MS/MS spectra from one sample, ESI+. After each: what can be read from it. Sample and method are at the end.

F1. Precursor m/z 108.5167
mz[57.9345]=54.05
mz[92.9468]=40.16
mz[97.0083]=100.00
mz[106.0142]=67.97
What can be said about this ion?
Likely inorganic or metal-containing ion. This scan alone may not settle the call. RT 12.2 min.

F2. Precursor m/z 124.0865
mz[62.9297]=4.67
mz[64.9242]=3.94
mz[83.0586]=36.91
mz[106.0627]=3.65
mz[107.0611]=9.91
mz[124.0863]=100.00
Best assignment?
Ion formula C6H10N3+; adduct and structure open. This scan alone may not settle the call. RT 12.1 min.

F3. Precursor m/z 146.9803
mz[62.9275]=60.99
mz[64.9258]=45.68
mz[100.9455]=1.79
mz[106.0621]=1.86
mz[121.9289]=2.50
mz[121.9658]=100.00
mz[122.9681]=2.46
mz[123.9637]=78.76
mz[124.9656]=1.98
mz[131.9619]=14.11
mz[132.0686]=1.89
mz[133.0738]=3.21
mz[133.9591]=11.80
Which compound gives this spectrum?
Likely inorganic or metal-containing ion. RT 12.1 min.

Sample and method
Mass spectrometer: maXis
Run type: blank
Tags: apple cider
Repository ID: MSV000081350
